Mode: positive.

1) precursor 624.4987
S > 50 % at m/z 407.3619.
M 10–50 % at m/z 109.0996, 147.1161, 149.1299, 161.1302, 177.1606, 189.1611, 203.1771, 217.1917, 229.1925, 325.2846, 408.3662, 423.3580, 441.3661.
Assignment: Fragments: 423.3580 C30H47O+, 407.3619 C30H47+, 325.2846 C24H37+, 109.0996 C8H13+. Likely formula C40H62O4 ([M+NH4]+, ion C40H66NO4+). RT = 18.2 min

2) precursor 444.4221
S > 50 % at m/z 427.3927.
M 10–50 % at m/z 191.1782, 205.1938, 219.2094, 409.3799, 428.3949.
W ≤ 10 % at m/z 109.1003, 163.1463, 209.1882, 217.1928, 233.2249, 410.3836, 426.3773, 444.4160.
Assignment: Mass differences fit NH3 to 427.3927. The ion is C30H54NO+. This scan alone may not settle the call. RT = 18.2 min.
Ranked candidates for C30H50O [M+NH4]+: beta-amyrin, CC1(C)CCC2(C)CCC3(C)C(=CCC4C5(C)CCC(O)C(C)(C)C5CCC43C)C2C1, p=20%; CC(C)C1=C2CCC3(C)C(CCC4C5(C)CCC(O)C(C)(C)C5CCC43C)C2(C)CC1, p=4%; other, p=76%

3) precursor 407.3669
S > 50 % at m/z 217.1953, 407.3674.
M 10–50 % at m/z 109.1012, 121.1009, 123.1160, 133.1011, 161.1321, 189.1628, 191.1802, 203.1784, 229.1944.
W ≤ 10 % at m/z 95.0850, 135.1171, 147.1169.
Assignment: Peaks explained: 229.1944 C17H25+, 123.1160 C9H15+, 109.1012 C8H13+, 95.0850 C7H11+. Likely formula C30H50O2 ([M+H-2H2O]+, ion C30H47+). RT = 18.3 min

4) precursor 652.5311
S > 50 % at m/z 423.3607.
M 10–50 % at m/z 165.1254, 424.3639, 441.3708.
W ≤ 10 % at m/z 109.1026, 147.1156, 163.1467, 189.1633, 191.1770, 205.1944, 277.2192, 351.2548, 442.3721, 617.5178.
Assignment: Fragments: 441.3708 C30H49O2+, 423.3607 C30H47O+. Likely formula C42H66O4 ([M+NH4]+, ion C42H70NO4+). RT = 18.4 min

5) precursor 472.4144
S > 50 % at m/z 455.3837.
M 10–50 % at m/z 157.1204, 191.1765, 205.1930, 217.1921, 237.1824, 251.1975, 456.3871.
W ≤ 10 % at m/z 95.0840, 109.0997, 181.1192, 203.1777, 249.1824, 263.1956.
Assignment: Mass differences fit NH3 to 455.3837. Fragment formulas: 455.3837 C31H51O2+, 251.1975 C16H27O2+, 237.1824 C15H25O2+, 157.1204 C9H17O2+, 109.0997 C8H13+, 95.0840 C7H11+. Ion formula probably C31H54NO2+. RT = 18.4 min

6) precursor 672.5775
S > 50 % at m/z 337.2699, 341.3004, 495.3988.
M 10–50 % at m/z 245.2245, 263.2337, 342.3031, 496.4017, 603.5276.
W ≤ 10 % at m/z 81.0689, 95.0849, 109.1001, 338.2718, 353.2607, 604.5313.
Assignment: Main product ions: 341.3004 C21H41O3+, 337.2699 C21H37O3+, 263.2337 C18H31O+. Ion formula probably C39H78NO7+. RT = 18.4 min

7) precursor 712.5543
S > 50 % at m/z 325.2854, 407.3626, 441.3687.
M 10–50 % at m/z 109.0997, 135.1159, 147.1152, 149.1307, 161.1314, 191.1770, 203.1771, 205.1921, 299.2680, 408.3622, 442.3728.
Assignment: Peaks explained: 441.3687 C30H49O2+, 407.3626 C30H47+. Tentatively C=C(C)C1CCC2(CCC(=O)OC3CCCC3)CCC3(C)C(CCC4C5(C)CCC(OC(=O)CC(C)(C)CC(=O)O)C(C)(C)C5CCC43C)C12 or a related isomer (C44H70O6, [M+NH4]+). RT = 18.4 min

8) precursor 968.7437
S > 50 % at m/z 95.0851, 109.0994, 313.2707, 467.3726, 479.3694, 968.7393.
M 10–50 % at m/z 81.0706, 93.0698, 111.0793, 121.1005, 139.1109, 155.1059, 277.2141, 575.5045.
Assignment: Ion formula probably C55H102NO12+. This scan alone may not settle the call. RT = 18.4 min

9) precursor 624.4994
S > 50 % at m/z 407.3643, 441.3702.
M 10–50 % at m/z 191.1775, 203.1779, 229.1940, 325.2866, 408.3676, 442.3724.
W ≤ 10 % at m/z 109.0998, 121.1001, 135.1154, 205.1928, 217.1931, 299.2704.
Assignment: Peaks explained: 441.3702 C30H49O2+, 407.3643 C30H47+, 325.2866 C24H37+. Likely formula C40H62O4 ([M+NH4]+, ion C40H66NO4+). RT = 18.4 min

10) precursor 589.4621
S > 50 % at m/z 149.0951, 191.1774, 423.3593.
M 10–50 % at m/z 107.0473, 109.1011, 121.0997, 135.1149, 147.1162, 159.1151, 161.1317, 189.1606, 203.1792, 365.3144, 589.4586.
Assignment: Ion formula probably C40H61O3+. This scan alone may not settle the call. RT = 18.5 min

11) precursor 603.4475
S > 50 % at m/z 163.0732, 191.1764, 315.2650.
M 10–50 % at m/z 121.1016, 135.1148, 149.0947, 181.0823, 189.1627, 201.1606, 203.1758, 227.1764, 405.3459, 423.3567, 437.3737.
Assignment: Ion formula probably C40H59O4+. This ion alone may not settle the call. RT = 18.5 min

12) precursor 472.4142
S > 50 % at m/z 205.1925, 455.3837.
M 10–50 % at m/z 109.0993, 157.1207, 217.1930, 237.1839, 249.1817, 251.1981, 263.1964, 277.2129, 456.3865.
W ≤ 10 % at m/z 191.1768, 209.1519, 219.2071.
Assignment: Mass differences fit NH3 to 455.3837. Fragments: 455.3837 C31H51O2+, 237.1839 C15H25O2+, 157.1207 C9H17O2+. Ion formula probably C31H54NO2+. RT = 18.6 min

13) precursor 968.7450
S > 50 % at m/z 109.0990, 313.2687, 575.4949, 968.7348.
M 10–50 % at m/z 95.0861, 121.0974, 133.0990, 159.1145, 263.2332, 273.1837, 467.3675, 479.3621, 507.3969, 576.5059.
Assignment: Ion formula probably C55H102NO12+. This scan alone may not settle the call. RT = 18.6 min

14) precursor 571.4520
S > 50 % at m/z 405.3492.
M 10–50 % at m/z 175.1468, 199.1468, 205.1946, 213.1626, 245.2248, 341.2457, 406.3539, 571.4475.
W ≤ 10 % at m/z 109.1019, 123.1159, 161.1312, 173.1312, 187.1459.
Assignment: Low-mass fragments fit 109.1019 C8H13+. Formula candidates: C40H59O2+ 0.43. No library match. RT = 18.7 min

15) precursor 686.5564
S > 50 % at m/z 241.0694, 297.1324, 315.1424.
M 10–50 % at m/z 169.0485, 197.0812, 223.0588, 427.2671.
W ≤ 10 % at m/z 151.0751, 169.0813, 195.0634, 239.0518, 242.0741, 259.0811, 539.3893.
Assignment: Peaks explained: 315.1424 C15H23O7+, 297.1324 C15H21O6+, 241.0694 C11H13O6+, 223.0588 C11H11O5+, 197.0812 C10H13O4+, 169.0485 C8H9O4+. Ion formula probably C39H76NO8+. RT = 18.7 min

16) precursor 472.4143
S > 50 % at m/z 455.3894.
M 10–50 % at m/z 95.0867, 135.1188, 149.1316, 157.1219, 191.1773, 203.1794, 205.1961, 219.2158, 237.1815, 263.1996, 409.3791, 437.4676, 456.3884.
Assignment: Mass differences fit NH3 to 455.3894. Assigned ions: 455.3894 C31H51O2+, 409.3791 C30H49+. Ion formula probably C31H54NO2+. RT = 18.8 min

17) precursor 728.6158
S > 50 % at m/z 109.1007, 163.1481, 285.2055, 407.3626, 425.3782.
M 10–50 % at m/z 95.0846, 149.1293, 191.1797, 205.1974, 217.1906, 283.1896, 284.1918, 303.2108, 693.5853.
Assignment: Fragments: 425.3782 C30H49O+, 407.3626 C30H47+. Ion formula probably C46H82NO5+. RT = 18.9 min

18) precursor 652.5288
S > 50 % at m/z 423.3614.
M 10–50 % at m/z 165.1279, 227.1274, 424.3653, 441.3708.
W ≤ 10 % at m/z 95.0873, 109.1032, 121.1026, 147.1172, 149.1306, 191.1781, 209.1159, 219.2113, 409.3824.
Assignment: Assigned ions: 441.3708 C30H49O2+, 423.3614 C30H47O+, 409.3824 C30H49+, 227.1274 C12H19O4+, 209.1159 C12H17O3+, 165.1279 C11H17O+. Likely formula C42H66O4 ([M+NH4]+, ion C42H70NO4+). RT = 19.0 min

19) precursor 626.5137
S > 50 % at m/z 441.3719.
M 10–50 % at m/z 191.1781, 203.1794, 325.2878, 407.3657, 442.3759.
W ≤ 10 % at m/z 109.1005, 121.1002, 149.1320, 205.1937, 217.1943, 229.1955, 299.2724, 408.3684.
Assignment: Assigned ions: 441.3719 C30H49O2+, 407.3657 C30H47+, 325.2878 C24H37+. Likely formula C40H64O4 ([M+NH4]+, ion C40H68NO4+). RT = 19.1 min

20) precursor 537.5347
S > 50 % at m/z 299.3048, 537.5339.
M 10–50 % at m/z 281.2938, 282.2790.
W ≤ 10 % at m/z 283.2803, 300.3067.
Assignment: Fragment formulas: 299.3048 C18H39N2O+, 282.2790 C18H36NO+, 281.2938 C18H37N2+. Tentatively N-[2-(hexadecanoylamino)ethyl]hexadecanamide, CCCCCCCCCCCCCCCC(=O)NCCNC(=O)CCCCCCCCCCCCCCC or a related isomer (C34H68N2O2, [M+H]+). Likely class: Fatty Acyls. RT = 19.1 min.
Ranked candidates for C34H68N2O2 [M+H]+: N-[2-(hexadecanoylamino)ethyl]hexadecanamide, CCCCCCCCCCCCCCCC(=O)NCCNC(=O)CCCCCCCCCCCCCCC, p=66%; other, p=34%

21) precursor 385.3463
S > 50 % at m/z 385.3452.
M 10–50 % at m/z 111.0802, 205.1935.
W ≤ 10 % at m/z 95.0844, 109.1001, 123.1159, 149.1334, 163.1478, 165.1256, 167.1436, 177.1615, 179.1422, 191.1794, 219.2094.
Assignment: Fragments: 179.1422 C12H19O+, 111.0802 C7H11O+, 109.1001 C8H13+. Likely formula C27H44O ([M+H]+, ion C27H45O+). RT = 19.2 min

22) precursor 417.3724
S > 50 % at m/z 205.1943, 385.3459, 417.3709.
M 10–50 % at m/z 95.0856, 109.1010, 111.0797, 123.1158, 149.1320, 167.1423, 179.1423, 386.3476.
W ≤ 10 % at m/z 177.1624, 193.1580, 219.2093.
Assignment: Mass differences fit CH4O to 385.3459. Fragments: 385.3459 C27H45O+, 167.1423 C11H19O+, 111.0797 C7H11O+. Likely formula C28H48O2 ([M+H]+, ion C28H49O2+). RT = 19.2 min

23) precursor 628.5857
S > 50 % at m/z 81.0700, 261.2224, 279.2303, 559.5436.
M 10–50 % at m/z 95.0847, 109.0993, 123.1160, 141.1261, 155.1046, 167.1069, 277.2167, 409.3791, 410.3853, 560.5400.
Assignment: Formula candidates: C38H78NO5+ 0.72. The first would be C38H74O5 as [M+NH4]+. If C38H78NO5+: peaks explained: 279.2303 C18H31O2+, 261.2224 C18H29O+, 81.0700 C6H9+. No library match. RT = 19.2 min

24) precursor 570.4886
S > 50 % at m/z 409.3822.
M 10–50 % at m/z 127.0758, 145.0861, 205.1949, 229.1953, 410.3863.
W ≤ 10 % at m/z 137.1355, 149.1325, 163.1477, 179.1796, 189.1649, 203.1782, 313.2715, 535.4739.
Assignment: Fragment formulas: 409.3822 C30H49+, 313.2715 C19H37O3+, 229.1953 C17H25+, 163.1477 C12H19+, 145.0861 C7H13O3+, 127.0758 C7H11O2+. Ion formula probably C37H64NO3+. RT = 19.2 min

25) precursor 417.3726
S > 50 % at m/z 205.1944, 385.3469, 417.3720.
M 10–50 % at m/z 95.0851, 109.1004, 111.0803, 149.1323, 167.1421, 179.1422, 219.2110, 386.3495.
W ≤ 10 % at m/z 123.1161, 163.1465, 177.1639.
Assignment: Mass differences fit CH4O to 385.3469. Main product ions: 385.3469 C27H45O+, 167.1421 C11H19O+, 111.0803 C7H11O+, 95.0851 C7H11+. Likely formula C28H48O2 ([M+H]+, ion C28H49O2+). RT = 19.2 min

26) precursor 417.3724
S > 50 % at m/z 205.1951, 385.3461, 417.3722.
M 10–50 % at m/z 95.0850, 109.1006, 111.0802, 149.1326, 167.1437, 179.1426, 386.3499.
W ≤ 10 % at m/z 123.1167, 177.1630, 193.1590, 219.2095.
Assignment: Mass differences fit CH4O to 385.3461. Main product ions: 385.3461 C27H45O+, 179.1426 C12H19O+, 167.1437 C11H19O+, 111.0802 C7H11O+, 109.1006 C8H13+, 95.0850 C7H11+. Likely formula C28H48O2 ([M+H]+, ion C28H49O2+). RT = 19.2 min

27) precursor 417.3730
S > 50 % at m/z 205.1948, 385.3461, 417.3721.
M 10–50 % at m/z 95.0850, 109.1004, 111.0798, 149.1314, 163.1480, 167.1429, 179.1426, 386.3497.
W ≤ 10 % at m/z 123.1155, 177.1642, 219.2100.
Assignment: Mass differences fit CH4O to 385.3461. Fragment formulas: 385.3461 C27H45O+, 111.0798 C7H11O+. Likely formula C28H48O2 ([M+H]+, ion C28H49O2+). RT = 19.2 min

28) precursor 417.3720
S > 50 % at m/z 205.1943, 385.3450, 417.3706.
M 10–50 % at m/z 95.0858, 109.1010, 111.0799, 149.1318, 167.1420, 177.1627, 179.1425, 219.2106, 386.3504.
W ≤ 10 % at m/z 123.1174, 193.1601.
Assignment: Mass differences fit CH4O to 385.3450. Likely formula C28H48O2 ([M+H]+, ion C28H49O2+). RT = 19.3 min

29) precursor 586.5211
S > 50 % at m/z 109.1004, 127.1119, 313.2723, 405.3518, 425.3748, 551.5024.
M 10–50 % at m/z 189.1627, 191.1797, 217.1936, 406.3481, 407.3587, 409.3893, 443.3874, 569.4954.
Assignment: Mass differences fit NH3 to 569.4954. Formula candidates: C38H68NO3+ 0.79. If C38H68NO3+: main product ions: 127.1119 C8H15O+, 109.1004 C8H13+. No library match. RT = 19.3 min

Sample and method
Species: Euphorbia platyclada
Acquired on: Maxis II q-TOF
Study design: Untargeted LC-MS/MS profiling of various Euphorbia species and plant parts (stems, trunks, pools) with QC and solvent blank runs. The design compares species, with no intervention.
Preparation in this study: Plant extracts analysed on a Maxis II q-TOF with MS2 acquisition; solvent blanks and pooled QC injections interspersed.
Project: Various plant parts
